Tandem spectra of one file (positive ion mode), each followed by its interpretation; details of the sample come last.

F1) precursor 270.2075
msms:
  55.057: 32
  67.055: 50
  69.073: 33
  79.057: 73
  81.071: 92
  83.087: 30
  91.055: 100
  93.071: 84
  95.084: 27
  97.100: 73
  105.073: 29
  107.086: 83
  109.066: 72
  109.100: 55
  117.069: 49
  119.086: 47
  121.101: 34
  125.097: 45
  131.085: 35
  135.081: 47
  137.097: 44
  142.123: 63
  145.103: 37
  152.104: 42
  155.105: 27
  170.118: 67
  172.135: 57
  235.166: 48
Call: C15H28NO3+; most likely C15H27NO3 as [M+H]+. No structure assigned. This scan alone may not settle the call. RT 4.0 min.
Peak formulas, by exact mass: 170.118: C9H16NO2+; 142.123: C8H16NO+; 137.097: C9H13O+; 135.081: C9H11O+; 131.085: C10H11+; 121.101: C9H13+; 119.086: C9H11+; 109.066: C7H9O+; 107.086: C8H11+; 93.071: C7H9+; 91.055: C7H7+; 83.087: C6H11+; 81.071: C6H9+; 67.055: C5H7+

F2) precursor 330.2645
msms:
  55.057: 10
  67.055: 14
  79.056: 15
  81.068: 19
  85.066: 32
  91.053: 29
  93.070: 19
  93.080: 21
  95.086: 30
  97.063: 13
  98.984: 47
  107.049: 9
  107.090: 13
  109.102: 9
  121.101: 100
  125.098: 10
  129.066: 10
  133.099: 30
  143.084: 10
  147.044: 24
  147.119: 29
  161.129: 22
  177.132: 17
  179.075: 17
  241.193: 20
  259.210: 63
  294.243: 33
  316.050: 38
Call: The ion is C18H36NO4+. RT 4.2 min.

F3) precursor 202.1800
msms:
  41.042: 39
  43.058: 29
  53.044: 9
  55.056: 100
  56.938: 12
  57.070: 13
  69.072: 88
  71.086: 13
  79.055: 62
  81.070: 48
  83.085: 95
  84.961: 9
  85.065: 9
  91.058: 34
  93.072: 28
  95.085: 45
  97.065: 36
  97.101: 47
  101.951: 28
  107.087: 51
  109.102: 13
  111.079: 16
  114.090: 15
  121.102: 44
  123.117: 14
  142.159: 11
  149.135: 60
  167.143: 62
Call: C11H24NO2+; most likely C11H23NO2 as [M+H]+. No structure assigned. This scan alone may not settle the call. RT 4.0 min.
Peak formulas, by exact mass: 167.143: C11H19O+ loss of H2O + NH3; 142.159: C9H20N+ loss of C2H4O2; 123.117: C9H15+ loss of C2H9NO2; 121.102: C9H13+ loss of C2H11NO2; 114.090: C6H12NO+ loss of C5H12O; 109.102: C8H13+ loss of C3H11NO2; 97.101: C7H13+; 97.065: C6H9O+; 95.085: C7H11+; 85.065: C5H9O+; 83.085: C6H11+; 81.070: C6H9+; 79.055: C6H7+; 71.086: C5H11+; 57.070: C4H9+
Ranked candidates for C11H23NO2 [M+H]+: 11-aminoundecanoicacid, NCCCCCCCCCCC(=O)O: 0.23; 3-hydroxyundecanamide, CCCCCCCCC(O)CC(N)=O: 0.04; other: 0.73

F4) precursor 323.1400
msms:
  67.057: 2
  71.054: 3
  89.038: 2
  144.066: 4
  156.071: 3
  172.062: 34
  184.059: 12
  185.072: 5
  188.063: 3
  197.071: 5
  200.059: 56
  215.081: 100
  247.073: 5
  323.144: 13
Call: Tentative composition C19H19N2O3+. RT 4.0 min.
Peak formulas, by exact mass: 215.081: C12H11N2O2+; 200.059: C11H8N2O2+•; 197.071: C12H9N2O+; 185.072: C11H9N2O+; 172.062: C10H8N2O+•

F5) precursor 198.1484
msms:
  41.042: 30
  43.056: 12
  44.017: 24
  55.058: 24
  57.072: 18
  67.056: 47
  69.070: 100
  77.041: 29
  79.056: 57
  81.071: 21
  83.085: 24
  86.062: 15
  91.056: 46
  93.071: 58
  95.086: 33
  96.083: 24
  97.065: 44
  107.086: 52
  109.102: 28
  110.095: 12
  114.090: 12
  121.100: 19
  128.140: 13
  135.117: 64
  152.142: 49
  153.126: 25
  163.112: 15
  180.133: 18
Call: The ion is C11H20NO2+. This scan alone may not settle the call. RT 3.9 min.

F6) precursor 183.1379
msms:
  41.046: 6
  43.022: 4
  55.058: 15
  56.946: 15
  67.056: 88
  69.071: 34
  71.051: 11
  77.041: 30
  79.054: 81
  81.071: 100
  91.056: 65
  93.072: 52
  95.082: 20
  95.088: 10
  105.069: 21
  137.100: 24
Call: The ion is C11H19O2+. This ion alone may not settle the call. RT 4.0 min.

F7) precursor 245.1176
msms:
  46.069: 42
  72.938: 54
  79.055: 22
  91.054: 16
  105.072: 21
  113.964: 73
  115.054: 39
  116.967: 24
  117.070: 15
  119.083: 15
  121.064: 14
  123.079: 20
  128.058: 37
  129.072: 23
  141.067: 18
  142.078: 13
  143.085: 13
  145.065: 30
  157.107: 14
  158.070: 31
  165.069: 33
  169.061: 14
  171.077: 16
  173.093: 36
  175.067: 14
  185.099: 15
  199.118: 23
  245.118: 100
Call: Tentative composition C15H17O3+. Some main peaks are unassigned, so the spectrum may be mixed. RT 4.1 min.

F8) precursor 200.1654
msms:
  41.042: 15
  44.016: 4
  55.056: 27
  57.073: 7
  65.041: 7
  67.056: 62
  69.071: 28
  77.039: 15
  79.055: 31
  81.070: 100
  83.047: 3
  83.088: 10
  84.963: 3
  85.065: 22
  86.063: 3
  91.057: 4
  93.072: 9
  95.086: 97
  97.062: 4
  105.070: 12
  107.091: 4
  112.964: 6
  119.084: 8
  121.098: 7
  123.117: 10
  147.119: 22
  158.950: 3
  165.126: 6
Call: The ion is C11H22NO2+. This scan alone may not settle the call. RT 4.0 min.
Peak formulas, by exact mass: 165.126: C11H17O+ loss of H2O + NH3; 123.117: C9H15+ loss of C2H7NO2; 105.070: C8H9+ loss of C3H13NO2; 95.086: C7H11+; 85.065: C5H9O+; 81.070: C6H9+; 79.055: C6H7+; 77.039: C6H5+

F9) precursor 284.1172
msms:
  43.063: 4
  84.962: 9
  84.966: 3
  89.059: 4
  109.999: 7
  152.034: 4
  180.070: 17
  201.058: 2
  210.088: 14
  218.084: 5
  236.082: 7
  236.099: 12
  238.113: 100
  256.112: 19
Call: No formula scored well. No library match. RT 4.0 min.

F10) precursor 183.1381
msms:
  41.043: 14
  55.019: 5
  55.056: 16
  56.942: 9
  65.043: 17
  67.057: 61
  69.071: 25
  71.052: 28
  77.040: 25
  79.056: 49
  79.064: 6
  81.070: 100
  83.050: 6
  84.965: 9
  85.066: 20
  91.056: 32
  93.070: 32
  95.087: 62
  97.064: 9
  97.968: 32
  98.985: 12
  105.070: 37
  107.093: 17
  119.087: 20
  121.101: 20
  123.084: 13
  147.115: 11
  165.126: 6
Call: The ion is C11H19O2+. This ion alone may not settle the call. RT 4.1 min.

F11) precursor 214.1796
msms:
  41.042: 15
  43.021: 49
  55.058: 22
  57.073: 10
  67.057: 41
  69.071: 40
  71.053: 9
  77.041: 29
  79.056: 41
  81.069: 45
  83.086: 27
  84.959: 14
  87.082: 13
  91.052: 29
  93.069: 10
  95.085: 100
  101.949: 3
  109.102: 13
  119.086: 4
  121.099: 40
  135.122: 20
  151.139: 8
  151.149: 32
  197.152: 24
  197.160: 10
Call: The ion is C12H24NO2+. This scan alone may not settle the call. RT 4.3 min.

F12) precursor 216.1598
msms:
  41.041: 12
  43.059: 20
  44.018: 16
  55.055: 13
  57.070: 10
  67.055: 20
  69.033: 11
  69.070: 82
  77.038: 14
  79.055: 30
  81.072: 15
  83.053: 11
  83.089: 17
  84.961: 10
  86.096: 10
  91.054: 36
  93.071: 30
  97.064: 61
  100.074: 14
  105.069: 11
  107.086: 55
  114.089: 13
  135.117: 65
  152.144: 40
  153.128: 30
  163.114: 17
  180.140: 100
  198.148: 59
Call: C11H22NO3+; most likely C11H21NO3 as [M+H]+. No structure assigned. Class: Fatty Acyls. This scan alone may not settle the call. RT 3.8 min.
Peak formulas, by exact mass: 198.148: C11H20NO2+ loss of H2O; 180.140: C11H18NO+ loss of 2 H2O; 153.128: C10H17O+ loss of CH5NO2; 152.144: C10H18N+ loss of CH2O2 + H2O; 135.117: C10H15+ loss of CH7NO3; 107.086: C8H11+; 105.069: C8H9+; 97.064: C6H9O+; 93.071: C7H9+; 91.054: C7H7+; 86.096: C5H12N+; 79.055: C6H7+; 77.038: C6H5+; 69.070: C5H9+; 69.033: C4H5O+; 67.055: C5H7+; 57.070: C4H9+; 55.055: C4H7+
Ranked candidates for C11H21NO3 [M+H]+: 11-amino-11-oxoundecanoic acid, NC(=O)CCCCCCCCCC(=O)O (in silico): 0.16; other: 0.84

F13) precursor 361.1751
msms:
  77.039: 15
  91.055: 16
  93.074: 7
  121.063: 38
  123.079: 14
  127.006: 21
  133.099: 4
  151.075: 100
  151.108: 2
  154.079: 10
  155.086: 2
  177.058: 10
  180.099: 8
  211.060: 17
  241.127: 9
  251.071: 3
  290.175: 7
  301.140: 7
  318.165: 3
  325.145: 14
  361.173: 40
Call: Tentative composition C19H25N2O5+. This scan alone may not settle the call. RT 3.8 min.
Peak formulas, by exact mass: 361.173: C19H25N2O5+ (precursor); 290.175: C17H24NO3+ loss of C2HNO2; 211.060: C10H11O5+; 177.058: C13H7N+•; 151.075: C9H11O2+; 91.055: C7H7+; 77.039: C6H5+

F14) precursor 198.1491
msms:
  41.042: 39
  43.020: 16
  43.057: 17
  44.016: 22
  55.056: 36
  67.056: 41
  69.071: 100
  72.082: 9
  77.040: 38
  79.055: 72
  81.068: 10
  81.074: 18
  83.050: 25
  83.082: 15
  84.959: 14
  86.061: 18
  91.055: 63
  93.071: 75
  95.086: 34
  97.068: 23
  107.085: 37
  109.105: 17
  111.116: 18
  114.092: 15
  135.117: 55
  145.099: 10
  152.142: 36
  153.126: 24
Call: The ion is C11H20NO2+. RT 3.8 min.
Peak formulas, by exact mass: 135.117: C10H15+ loss of CH5NO2; 114.092: C6H12NO+ loss of C5H8O; 111.116: C8H15+ loss of C3H5NO2; 107.085: C8H11+ loss of C3H9NO2; 95.086: C7H11+; 93.071: C7H9+; 91.055: C7H7+; 86.061: C4H8NO+; 83.050: C5H7O+; 79.055: C6H7+; 77.040: C6H5+; 72.082: C4H10N+
Ranked candidates for C11H19NO2 [M+H]+: azacyclododecane-2,12-dione, O=C1CCCCCCCCCC(=O)N1: 0.10; other: 0.90

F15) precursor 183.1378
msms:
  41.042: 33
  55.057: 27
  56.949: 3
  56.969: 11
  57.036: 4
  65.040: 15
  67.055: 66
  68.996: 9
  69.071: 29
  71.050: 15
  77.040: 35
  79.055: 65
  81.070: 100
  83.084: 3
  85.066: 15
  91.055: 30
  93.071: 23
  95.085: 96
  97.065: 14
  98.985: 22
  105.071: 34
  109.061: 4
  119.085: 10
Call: C11H19O2+; most likely C11H18O2 as [M+H]+. No structure assigned. RT 4.0 min.
Peak formulas, by exact mass: 119.085: C9H11+ loss of C2H8O2; 105.071: C8H9+ loss of C3H10O2; 97.065: C6H9O+ loss of C5H10O; 95.085: C7H11+ loss of C4H8O2; 93.071: C7H9+ loss of C4H10O2; 91.055: C7H7+ loss of C4H12O2; 81.070: C6H9+; 79.055: C6H7+; 71.050: C4H7O+; 69.071: C5H9+; 68.996: C3HO2+; 67.055: C5H7+

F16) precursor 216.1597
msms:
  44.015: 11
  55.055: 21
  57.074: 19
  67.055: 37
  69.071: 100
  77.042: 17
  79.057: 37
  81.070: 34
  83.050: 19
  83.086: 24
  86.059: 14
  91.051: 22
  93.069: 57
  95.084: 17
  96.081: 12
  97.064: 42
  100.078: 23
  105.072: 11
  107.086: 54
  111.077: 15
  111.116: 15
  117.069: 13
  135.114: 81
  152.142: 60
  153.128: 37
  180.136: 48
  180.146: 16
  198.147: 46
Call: The ion is C11H22NO3+. This scan alone may not settle the call. RT 3.9 min.

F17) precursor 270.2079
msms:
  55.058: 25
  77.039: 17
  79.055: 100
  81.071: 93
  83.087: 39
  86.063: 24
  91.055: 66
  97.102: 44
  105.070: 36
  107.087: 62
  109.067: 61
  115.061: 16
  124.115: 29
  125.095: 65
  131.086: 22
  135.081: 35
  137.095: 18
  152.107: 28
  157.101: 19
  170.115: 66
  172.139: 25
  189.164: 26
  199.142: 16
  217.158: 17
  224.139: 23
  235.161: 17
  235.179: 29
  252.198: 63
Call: The ion is C15H28NO3+. This scan alone may not settle the call. RT 4.0 min.

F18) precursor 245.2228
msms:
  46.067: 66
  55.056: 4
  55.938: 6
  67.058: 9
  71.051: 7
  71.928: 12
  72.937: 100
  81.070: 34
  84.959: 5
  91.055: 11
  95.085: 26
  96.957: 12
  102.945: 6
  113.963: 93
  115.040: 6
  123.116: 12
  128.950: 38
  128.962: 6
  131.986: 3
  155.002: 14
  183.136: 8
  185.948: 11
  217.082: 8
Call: By mass alone: 81.070 C6H9+. No formula scored well. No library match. RT 4.0 min.

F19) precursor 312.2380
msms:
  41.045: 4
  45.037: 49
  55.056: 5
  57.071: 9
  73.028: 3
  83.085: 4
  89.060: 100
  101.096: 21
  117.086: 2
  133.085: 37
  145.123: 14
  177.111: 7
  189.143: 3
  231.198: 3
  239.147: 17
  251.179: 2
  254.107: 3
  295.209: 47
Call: C14H34NO6+; most likely C14H30O6 as [M+NH4]+. No structure assigned. Class: Organooxygen compounds. This scan alone may not settle the call. RT 3.8 min.
Peak formulas, by exact mass: 145.123: C8H17O2+; 133.085: C6H13O3+; 101.096: C6H13O+; 89.060: C4H9O2+; 83.085: C6H11+; 57.071: C4H9+
Ranked candidates for C14H30O6 [M+NH4]+: 2-[2-[2-[2-(2-butoxyethoxy)ethoxy]ethoxy]ethoxy]ethanol, CCCCOCCOCCOCCOCCOCCO: 0.37; other: 0.63

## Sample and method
Source given for the study: unidentified soil organisms
Mass spectrometer: TripleTOF 5600
Method: positive mode, TripleTOF 5600
Material: soil
Study: Nitrogen deposition soil samples
Keywords: untargeted soil metabolomics
